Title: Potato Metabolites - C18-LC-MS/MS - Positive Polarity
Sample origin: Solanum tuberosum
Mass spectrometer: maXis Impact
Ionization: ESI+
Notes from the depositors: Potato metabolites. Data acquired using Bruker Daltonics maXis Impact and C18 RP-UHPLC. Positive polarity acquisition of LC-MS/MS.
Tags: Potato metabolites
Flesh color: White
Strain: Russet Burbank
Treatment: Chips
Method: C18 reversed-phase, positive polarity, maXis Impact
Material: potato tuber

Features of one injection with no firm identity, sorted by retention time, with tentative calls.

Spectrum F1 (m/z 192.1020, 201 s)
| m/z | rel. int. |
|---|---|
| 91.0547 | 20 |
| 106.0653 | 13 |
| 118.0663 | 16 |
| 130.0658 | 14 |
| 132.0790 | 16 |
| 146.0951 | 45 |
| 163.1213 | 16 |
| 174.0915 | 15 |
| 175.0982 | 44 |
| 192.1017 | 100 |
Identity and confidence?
Mass differences fit H2O to 174.0915. Ion formula probably C11H14NO2+. Possibly formed in the source.

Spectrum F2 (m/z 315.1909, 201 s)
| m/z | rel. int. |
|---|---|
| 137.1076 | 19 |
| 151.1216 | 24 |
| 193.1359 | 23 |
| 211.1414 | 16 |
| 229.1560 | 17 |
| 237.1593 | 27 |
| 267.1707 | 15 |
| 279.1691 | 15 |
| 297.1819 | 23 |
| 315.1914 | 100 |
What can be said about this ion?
Mass differences fit H2O to 297.1819, 2 H2O to 279.1691. Low-mass fragments fit 137.1076 C8H13N2+.

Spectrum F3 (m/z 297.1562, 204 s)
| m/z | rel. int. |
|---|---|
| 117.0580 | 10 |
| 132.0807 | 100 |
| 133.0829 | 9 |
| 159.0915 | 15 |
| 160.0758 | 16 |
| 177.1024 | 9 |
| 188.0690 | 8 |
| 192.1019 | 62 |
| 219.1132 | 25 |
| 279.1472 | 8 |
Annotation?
Ion formula probably C13H21N4O4+.
Ranked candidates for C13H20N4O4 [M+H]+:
  COC(=O)C(CCCNC(=N)N)n1c(C=O)ccc1CO (in silico) (0.15)
  not listed (0.85)

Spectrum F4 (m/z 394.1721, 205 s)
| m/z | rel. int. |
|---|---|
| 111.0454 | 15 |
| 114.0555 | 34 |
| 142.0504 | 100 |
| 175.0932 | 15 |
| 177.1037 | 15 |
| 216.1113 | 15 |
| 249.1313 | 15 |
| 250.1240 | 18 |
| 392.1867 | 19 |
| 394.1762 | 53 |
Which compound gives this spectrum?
Low-mass fragments fit 142.0504 C6H8NO3+, 114.0555 C5H8NO2+.

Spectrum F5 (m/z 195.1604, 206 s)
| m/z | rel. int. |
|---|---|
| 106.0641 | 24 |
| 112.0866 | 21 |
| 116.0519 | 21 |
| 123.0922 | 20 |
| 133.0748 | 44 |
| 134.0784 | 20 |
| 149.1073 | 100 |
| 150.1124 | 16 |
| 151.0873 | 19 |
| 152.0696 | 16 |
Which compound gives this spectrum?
Ion formula probably C10H19N4+. Much of the strong signal is not assigned to this ion.

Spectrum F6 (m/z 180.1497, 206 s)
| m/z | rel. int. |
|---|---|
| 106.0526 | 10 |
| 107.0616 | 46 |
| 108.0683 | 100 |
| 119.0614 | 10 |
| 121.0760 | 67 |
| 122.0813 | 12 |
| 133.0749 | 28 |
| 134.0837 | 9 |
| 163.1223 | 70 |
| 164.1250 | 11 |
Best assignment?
Mass differences fit NH3 to 163.1223, C3H9N to 121.0760. Ion C10H18N3+, likely [M+H]+ of C10H17N3; structure open.

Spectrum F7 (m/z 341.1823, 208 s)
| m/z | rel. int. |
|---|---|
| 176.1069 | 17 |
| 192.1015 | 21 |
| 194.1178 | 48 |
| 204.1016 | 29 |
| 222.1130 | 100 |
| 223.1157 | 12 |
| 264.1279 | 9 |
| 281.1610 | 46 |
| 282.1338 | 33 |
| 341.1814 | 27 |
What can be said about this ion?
Mass differences fit C2H4O2 to 281.1610. Candidate ion formulas, none certain: C15H25N4O5+ (96% of fragment height). If right, neutral C15H24N4O5, [M+H]+.

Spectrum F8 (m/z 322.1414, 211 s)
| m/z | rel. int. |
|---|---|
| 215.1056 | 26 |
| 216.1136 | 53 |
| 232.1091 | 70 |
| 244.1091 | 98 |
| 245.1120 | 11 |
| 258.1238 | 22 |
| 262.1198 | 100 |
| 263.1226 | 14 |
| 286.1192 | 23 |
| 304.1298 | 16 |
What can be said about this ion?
Mass differences fit H2O to 304.1298, 2 H2O to 286.1192, C2H4O2 to 262.1198, CH2O2 + H2O to 258.1238. Ion C15H20N3O5+, likely [M+H]+ of C15H19N3O5; structure open.

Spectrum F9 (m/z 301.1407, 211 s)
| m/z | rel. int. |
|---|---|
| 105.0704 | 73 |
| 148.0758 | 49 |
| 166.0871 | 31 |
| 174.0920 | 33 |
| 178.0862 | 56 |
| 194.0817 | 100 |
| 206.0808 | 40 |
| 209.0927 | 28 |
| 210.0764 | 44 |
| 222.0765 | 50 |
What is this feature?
Mass differences fit C3H9NO2 to 210.0764. Low-mass fragments fit 105.0704 C8H9+. Candidate ion formulas, none certain: C13H21N2O6+ (88% of fragment height).

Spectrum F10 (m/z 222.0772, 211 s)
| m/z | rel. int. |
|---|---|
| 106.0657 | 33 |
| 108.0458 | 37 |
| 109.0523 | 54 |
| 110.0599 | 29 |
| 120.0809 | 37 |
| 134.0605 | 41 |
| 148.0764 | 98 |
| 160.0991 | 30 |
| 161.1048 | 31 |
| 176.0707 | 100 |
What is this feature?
Mass differences fit CH2O2 to 176.0707, C2H2O3 to 148.0764. Ion C11H12NO4+, likely [M+H]+ of C11H11NO4; structure open.
Ranked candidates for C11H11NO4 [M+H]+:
  1-(4-hydroxyphenyl)-5-oxopyrrolidine-2-carboxylic acid, O=C(O)C1CCC(=O)N1c1ccc(O)cc1 (0.37)
  not listed (0.63)

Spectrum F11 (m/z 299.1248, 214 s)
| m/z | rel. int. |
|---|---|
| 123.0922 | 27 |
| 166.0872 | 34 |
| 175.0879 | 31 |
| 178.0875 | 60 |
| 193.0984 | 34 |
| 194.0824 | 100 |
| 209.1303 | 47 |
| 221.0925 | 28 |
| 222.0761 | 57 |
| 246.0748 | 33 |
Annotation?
Mass differences fit C6H8O6 to 123.0922. Ion formula probably C13H19N2O6+.

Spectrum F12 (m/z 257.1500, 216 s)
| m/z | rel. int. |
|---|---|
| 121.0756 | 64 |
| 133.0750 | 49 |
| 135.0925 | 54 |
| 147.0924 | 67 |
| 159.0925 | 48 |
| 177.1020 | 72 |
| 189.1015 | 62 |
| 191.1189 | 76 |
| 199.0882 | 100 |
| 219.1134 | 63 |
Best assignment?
Ion C12H21N2O4+, likely [M+H]+ of C12H20N2O4; structure open. Likely class: Diazines. This scan alone may not settle the call.
Ranked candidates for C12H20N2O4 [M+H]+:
  4-[5-(3,4-dihydroxybutyl)pyrazin-2-yl]butane-1,2-diol, OCC(O)CCc1cnc(CCC(O)CO)cn1 (0.20)
  not listed (0.80)

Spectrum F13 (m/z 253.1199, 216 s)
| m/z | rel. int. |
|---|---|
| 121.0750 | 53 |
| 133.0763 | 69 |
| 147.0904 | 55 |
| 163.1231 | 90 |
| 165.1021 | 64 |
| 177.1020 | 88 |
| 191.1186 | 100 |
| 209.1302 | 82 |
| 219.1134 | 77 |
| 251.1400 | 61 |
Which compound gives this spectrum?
Mass differences fit CO2 to 209.1302. Ion formula probably C12H17N2O4+. Another ion of the same compound would help confirm this.

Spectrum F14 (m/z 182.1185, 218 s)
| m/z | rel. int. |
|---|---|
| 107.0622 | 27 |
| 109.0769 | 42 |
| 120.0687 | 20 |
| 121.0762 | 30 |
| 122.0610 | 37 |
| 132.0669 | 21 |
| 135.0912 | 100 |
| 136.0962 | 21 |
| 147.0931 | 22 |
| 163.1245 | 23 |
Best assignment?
Ion formula probably C10H16NO2+. Much of the strong signal is not assigned to this ion.

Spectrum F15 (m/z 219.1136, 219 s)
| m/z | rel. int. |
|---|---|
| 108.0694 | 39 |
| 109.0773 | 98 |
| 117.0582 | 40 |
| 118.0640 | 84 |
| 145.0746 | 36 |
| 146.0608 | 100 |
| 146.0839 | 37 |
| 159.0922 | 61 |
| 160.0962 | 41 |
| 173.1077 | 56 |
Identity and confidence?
Mass differences fit CH2O2 to 173.1077, C2H4O2 to 159.0922. Ion C12H15N2O2+, likely [M+H]+ of C12H14N2O2; structure open.

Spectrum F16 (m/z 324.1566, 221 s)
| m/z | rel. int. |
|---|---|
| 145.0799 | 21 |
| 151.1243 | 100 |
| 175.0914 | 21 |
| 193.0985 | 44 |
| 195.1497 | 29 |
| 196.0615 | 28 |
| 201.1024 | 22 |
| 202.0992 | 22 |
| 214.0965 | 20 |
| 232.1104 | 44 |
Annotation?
No confident match or formula.

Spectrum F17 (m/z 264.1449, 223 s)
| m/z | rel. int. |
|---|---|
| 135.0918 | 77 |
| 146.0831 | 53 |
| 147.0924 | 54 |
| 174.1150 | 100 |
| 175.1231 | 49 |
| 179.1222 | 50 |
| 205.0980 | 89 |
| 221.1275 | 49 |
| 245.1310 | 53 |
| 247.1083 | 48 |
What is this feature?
Unassigned.

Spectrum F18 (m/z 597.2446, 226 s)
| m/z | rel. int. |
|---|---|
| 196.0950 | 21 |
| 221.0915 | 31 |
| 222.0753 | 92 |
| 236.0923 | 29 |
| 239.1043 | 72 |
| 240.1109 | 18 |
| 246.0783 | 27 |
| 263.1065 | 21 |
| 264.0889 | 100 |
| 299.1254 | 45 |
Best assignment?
Ion formula probably C26H37N4O12+.

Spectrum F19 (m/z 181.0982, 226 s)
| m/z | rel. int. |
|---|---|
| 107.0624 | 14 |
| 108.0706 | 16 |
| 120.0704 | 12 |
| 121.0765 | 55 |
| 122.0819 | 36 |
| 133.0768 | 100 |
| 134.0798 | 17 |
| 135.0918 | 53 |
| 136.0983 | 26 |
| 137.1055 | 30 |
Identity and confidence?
Mass differences fit C2H4O2 to 121.0765. Ion formula probably C9H13N2O2+. This scan alone may not settle the call.

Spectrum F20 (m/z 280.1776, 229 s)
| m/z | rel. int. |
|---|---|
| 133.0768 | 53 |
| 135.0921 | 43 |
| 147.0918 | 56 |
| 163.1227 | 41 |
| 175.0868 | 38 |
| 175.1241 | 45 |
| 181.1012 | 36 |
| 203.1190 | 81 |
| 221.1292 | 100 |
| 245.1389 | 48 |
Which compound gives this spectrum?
Mass differences fit H2O + NH3 to 245.1389. Low-mass fragments fit 163.1227 C10H15N2+.

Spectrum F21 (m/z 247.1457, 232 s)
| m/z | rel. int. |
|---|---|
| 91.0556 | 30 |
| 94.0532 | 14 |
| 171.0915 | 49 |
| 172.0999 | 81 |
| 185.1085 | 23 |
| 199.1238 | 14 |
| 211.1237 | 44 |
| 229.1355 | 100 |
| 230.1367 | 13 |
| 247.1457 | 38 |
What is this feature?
Mass differences fit H2O to 229.1355, 2 H2O to 211.1237. Ion formula C14H19N2O2+; adduct and structure open.

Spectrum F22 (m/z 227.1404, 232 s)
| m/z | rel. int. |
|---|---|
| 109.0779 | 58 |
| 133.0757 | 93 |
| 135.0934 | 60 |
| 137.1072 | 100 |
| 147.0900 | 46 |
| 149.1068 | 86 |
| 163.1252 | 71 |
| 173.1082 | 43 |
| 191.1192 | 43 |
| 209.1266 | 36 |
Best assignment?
Mass differences fit 2 H2O to 191.1192, 3 H2O to 173.1082, CH2O2 + H2O to 163.1252. Ion formula C11H19N2O3+; adduct and structure open. This scan alone may not settle the call.

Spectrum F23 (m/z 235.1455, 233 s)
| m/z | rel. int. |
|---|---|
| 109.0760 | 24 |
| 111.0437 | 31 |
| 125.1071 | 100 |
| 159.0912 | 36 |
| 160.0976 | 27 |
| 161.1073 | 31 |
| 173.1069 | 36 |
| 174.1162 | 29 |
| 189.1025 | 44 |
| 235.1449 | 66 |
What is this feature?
Mass differences fit C2H6O to 189.1025. Ion formula probably C13H19N2O2+. The call may need more than this one scan.

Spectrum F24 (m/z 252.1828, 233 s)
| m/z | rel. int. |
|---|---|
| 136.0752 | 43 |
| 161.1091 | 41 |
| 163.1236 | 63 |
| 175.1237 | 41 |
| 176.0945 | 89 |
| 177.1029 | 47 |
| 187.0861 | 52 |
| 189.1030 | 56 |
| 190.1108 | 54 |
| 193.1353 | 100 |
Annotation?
Ion formula probably C12H22N5O+. This scan alone may not settle the call.

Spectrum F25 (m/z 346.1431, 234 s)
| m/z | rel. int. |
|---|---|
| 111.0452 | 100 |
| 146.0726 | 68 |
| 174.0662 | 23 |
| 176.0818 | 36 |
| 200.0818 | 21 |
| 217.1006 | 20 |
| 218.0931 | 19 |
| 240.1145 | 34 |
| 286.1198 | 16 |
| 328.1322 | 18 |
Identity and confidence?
Mass differences fit H2O to 328.1322, C5H7NO3 to 217.1006. Low-mass fragments fit 111.0452 C6H7O2+. Candidate ion formulas, none certain: C14H24N3O5S+ (88% of fragment height).

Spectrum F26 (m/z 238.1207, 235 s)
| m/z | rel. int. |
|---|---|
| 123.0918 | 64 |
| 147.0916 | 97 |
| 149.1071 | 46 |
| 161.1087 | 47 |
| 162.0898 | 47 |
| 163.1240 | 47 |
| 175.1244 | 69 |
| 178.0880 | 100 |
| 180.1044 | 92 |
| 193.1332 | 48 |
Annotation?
Low-mass fragments fit 123.0918 C7H11N2+.

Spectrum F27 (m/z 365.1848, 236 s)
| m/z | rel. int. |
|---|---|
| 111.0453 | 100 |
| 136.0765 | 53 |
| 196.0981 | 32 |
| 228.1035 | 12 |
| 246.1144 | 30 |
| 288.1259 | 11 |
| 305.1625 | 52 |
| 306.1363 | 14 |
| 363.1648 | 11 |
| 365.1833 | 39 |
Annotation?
Mass differences fit C2H4O2 to 305.1625. Low-mass fragments fit 136.0765 C8H10NO+.

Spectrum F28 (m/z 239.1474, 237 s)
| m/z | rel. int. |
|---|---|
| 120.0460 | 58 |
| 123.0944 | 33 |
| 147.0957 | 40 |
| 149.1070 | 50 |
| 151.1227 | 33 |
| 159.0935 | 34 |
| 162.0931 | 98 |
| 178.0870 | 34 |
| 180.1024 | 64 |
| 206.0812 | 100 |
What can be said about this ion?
Unassigned.

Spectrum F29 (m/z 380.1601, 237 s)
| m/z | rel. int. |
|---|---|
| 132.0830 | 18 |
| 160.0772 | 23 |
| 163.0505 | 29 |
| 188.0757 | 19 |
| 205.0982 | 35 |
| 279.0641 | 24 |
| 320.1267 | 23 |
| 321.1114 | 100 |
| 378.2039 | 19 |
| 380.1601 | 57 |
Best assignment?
Unknown.

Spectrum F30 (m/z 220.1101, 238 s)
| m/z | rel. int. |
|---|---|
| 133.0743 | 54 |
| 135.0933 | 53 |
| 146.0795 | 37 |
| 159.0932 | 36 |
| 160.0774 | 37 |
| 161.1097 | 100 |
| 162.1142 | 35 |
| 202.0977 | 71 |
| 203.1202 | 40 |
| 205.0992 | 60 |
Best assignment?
Not annotated.

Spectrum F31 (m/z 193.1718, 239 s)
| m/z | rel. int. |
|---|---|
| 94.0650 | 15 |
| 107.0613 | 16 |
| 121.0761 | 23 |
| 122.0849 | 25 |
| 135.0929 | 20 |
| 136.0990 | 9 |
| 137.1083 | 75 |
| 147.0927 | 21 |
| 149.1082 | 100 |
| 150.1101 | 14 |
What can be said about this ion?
Mass differences fit C4H8 to 137.1083. Low-mass fragments fit 137.1083 C8H13N2+, 94.0650 C6H8N+.

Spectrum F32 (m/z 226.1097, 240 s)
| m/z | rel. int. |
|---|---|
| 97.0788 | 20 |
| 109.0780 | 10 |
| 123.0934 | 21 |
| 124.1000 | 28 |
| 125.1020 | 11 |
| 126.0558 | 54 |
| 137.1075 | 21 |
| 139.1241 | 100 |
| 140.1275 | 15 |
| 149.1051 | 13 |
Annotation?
Low-mass fragments fit 139.1241 C8H15N2+, 137.1075 C8H13N2+, 126.0558 C6H8NO2+.

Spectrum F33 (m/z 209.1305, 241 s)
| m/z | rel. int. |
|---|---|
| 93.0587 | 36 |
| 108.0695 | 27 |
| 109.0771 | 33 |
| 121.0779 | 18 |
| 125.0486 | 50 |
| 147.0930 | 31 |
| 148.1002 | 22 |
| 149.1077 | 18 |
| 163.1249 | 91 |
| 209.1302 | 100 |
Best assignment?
Mass differences fit CH2O2 to 163.1249. Low-mass fragments fit 109.0771 C6H9N2+.

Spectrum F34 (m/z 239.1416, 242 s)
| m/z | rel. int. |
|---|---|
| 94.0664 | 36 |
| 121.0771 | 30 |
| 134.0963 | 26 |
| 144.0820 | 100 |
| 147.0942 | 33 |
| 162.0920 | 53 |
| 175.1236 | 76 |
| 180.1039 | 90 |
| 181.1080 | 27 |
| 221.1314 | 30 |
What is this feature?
Mass differences fit H2O to 221.1314.
